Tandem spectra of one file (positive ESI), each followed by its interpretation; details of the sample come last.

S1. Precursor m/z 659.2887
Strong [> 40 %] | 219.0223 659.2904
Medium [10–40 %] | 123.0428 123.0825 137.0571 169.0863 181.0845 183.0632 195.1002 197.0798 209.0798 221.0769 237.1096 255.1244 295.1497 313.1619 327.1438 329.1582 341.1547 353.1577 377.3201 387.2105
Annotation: Formula: undetermined. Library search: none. RT 6.1 min.

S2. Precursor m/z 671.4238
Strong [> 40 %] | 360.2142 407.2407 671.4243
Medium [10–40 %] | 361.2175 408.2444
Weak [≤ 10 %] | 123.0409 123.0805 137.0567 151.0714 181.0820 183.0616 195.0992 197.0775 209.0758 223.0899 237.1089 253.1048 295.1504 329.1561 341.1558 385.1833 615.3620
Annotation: Losses from the precursor: C4H8 to 615.3620. Ranked ion formulas (unconfirmed): C36H60N2NaO8+, score 0.12. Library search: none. RT 6.3 min.

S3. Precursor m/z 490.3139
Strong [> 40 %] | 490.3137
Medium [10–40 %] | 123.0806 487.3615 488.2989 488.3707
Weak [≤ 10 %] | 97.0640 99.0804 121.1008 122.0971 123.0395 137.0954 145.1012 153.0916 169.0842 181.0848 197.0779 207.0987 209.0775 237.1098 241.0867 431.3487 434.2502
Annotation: Losses from the precursor: C4H8 to 434.2502. Fragments with one fitting formula: 145.1012 C11H13+, 137.0954 C9H13O+, 121.1008 C9H13+, 99.0804 C6H11O+. Formula: undetermined. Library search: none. RT 6.0 min.

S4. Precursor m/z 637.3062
Strong [> 40 %] | 393.0872 525.1804 [C25H35O8P2+] 581.2435 [C29H43O8P2+]
Medium [10–40 %] | 337.0239 526.1825 582.2469 637.3058 [C33H51O8P2+ (precursor)]
Weak [≤ 10 %] | 147.1164 [C11H15+] 239.0463 [C11H12O4P+] 295.1114 338.0277 394.0901 469.1173 [C21H27O8P2+] 470.1216 527.1872 583.2504
Annotation: Best ion formula, uncertain: C33H51O8P2+. RT 6.1 min.
Structure candidates for C33H50O8P2 [M+H]+, most likely first: CC(C)(C)c1ccc(OP2(=O)OCC3(CO2)COP(=O)(Oc2ccc(C(C)(C)C)cc2C(C)(C)C)OC3)c(C(C)(C)C)c1: 47%; none of these: 53%

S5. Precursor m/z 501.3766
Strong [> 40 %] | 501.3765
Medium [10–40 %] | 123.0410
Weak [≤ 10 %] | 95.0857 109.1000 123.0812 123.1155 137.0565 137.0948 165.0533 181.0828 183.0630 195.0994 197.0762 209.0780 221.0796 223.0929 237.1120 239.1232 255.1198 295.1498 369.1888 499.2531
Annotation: Fragments with one fitting formula: 95.0857 C7H11+. Formula: undetermined. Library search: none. RT 6.0 min.

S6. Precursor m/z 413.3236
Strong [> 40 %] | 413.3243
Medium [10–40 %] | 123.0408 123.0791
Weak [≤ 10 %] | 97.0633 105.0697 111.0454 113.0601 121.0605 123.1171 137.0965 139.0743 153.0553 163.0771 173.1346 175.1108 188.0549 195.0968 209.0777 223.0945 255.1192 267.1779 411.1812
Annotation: Fragments with one fitting formula: 123.1171 C9H15+, 105.0697 C8H9+. Formula: undetermined. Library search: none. RT 6.1 min.

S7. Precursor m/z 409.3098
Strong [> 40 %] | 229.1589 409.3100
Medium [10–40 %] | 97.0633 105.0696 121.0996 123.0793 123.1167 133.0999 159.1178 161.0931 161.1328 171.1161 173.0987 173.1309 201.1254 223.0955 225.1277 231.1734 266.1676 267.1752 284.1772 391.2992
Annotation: Best ion formula, uncertain: C28H41O2+. A better scan would help confirm this. RT 6.2 min.

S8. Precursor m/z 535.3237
Strong [> 40 %] | 535.3248 [C28H48NaO8+ (precursor)]
Weak [≤ 10 %] | 97.0642 [C6H9O+] 121.1017 [C9H13+] 122.0971 123.0405 123.0776 137.0571 [C6H10NaO2+] 183.0618 [C7H12NaO4+] 193.0842 197.0802 [C10H13O4+] 223.0966 [C12H15O4+] 235.1352 237.1096 [C11H18NaO4+] 255.1210 [C13H19O5+] 293.1359 [C14H22NaO5+] 295.1500 [C14H24NaO5+] 363.1731 479.2595 [C24H40NaO8+] 532.3857 532.4370 533.3799 533.4118
Annotation: Best ion formula, uncertain: C28H48NaO8+. RT 6.4 min.

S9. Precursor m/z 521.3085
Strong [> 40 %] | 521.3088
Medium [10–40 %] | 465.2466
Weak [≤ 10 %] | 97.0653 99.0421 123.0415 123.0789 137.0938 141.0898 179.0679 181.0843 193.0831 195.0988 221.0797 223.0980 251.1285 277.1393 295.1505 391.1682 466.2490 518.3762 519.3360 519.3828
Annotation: Composition C27H46NaO8+; not identified further. A better scan would help confirm this. RT 6.3 min.

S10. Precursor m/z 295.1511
Strong [> 40 %] | 109.1002 [C8H13+] 123.0788 179.0679 [C8H12NaO3+] 237.1098 [C11H18NaO4+]
Medium [10–40 %] | 91.0529 95.0852 [C7H11+] 107.0672 121.0972 123.0409 133.0994 161.0964 [C11H13O+] 161.1347 164.1057 165.0862 181.0857 [C10H13O3+] 183.0626 [C7H12NaO4+] 195.0982 [C9H16NaO3+] 207.0998 235.1309 293.1340 293.1671 295.1512 [C14H24NaO5+ (precursor)]
Annotation: Best ion formula, uncertain: C14H24NaO5+. RT 6.5 min.

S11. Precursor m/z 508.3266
Strong [> 40 %] | 190.1233 204.1389 230.1175 [C14H16NO2+] 232.1322 [C14H18NO2+] 276.1227 [C15H18NO4+] 505.3684
Medium [10–40 %] | 123.0801 137.0963 [C9H13O+] 138.0967 174.1279 [C12H16N+] 175.1135 179.0357 202.1206 205.0830 209.0797 [C11H13O4+] 221.1141 231.1165 [C18H15+] 233.1341 237.1060 256.2622 [C16H34NO+] 258.1147 506.3661
Annotation: Best ion formula, uncertain: C28H46NO7+. RT 6.3 min.

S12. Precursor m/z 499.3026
Strong [> 40 %] | 123.0416 123.0792 137.0570 [C6H10NaO2+] 181.0828 [C8H14NaO3+] 195.0983 [C9H16NaO3+] 197.0784 [C8H14NaO4+] 237.1087 [C11H18NaO4+] 253.1070 [C13H17O5+] 255.1199 [C11H20NaO5+]
Medium [10–40 %] | 97.0638 [C6H9O+] 109.1001 [C8H13+] 179.0654 179.1048 183.0648 [C9H11O4+] 193.0805 209.0785 [C9H14NaO4+] 235.1289 [C12H20NaO3+] 251.1258 [C14H19O4+] 295.1555 367.1821 497.2845 499.3033 [C28H44NaO6+ (precursor)]
Annotation: Best ion formula, uncertain: C28H44NaO6+. RT 6.4 min.

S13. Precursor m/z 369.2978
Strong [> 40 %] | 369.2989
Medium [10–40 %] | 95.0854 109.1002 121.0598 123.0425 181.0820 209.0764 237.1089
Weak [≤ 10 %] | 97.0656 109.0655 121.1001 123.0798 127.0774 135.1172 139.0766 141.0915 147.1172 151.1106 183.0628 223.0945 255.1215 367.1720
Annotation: Best ion formula, uncertain: C22H41O4+. A better scan would help confirm this. RT 6.1 min.

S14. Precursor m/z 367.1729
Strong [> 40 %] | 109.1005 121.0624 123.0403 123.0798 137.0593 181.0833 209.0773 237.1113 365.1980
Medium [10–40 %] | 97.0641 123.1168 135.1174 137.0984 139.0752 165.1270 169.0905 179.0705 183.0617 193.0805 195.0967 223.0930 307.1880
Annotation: Best ion formula, uncertain: C19H27O7+. A better scan would help confirm this. Much of the strong signal is not assigned to this ion. RT 6.1 min.

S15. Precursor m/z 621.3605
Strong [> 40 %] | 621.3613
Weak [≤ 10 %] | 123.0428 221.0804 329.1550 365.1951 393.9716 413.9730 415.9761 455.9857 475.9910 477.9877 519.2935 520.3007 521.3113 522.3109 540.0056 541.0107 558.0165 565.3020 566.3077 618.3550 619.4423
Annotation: Formula: undetermined. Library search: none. RT 6.3 min.

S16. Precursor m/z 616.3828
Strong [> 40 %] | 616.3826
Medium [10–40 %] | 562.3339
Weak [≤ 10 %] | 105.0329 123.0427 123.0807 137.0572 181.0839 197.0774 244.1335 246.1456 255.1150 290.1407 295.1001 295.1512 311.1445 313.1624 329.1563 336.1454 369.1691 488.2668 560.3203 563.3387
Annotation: Losses from the precursor: C4H8 to 560.3203. Formula: undetermined. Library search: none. RT 6.4 min.

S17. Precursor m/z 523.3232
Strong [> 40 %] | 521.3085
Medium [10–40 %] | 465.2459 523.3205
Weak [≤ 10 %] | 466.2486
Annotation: Formula: undetermined. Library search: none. RT 6.3 min.

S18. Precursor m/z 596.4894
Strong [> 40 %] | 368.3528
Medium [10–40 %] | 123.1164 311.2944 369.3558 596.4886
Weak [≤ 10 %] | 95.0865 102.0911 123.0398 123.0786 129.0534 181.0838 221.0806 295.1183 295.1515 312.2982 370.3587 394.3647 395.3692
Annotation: Best ion formula, uncertain: C35H66NO6+. A better scan would help confirm this. RT 6.0 min.

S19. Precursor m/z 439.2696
Strong [> 40 %] | 133.0634 [C9H9O+] 161.0597 [C10H9O2+] 163.0751 [C10H11O2+] 179.0692 [C10H11O3+] 181.0490 [C9H9O4+] 207.0638 [C11H11O4+] 235.0607
Medium [10–40 %] | 105.0695 [C8H9+] 109.1002 [C8H13+] 122.0955 123.0418 123.0801 135.0797 [C9H11O+] 137.0591 [C8H9O2+] 151.0756 [C9H11O2+] 153.0531 [C8H9O3+] 162.0611 181.0827 189.0533 [C11H9O3+] 209.0822 225.0754 [C11H13O5+] 237.1115 [C13H17O4+]
Annotation: Likely formula C24H38O7 ([M+H]+, ion C24H39O7+). RT 6.4 min.

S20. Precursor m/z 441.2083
Strong [> 40 %] | 109.0655 109.1001 [C8H13+] 123.0404 123.0800 123.1172 [C9H15+] 137.0571 [C6H10NaO2+] 137.0965 [C9H13O+] 151.1483 [C11H19+] 237.1105 [C13H17O4+] 251.1283 255.1220 [C13H19O5+] 267.1236
Medium [10–40 %] | 95.0856 [C7H11+] 97.0659 121.0994 153.0595 153.0866 181.0508 181.0828 [C8H14NaO3+] 183.0606 195.0973 311.1484 [C16H23O6+]
Annotation: Likely formula C20H34O9 ([M+Na]+, ion C20H34NaO9+). A better scan would help confirm this. RT 6.2 min.

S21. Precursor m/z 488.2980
Strong [> 40 %] | 488.2980 [C26H43NNaO6+ (precursor)]
Weak [≤ 10 %] | 97.0636 [C6H9O+] 119.0862 123.0403 123.0792 125.0965 [C8H13O+] 133.1021 137.0570 [C6H10NaO2+] 139.0774 153.0910 [C9H13O2+] 163.1108 [C11H15O+] 181.0856 [C10H13O3+] 197.0782 [C8H14NaO4+] 209.0775 [C9H14NaO4+] 264.1232 [C14H18NO4+] 297.1325 [C15H21O6+] 358.1616 [C18H25NNaO5+] 431.3494 432.2361 [C22H35NNaO6+] 433.2365 434.2434 447.2881
Annotation: Best ion formula, uncertain: C26H43NNaO6+. RT 6.0 min.

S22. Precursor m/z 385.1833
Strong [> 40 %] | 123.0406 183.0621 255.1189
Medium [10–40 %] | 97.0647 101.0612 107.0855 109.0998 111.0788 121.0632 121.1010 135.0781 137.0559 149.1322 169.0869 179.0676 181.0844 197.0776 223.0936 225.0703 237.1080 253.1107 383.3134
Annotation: Best ion formula, uncertain: C19H29O8+. A better scan would help confirm this. Much of the strong signal is not assigned to this ion. RT 6.3 min.

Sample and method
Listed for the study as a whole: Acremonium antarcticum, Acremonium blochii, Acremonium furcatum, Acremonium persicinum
MS platform: impact HD
Preparation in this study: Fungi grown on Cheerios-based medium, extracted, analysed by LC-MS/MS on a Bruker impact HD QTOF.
Medium: Cheerios-based medium
Method: LC-MS/MS, Bruker impact HD
Dataset: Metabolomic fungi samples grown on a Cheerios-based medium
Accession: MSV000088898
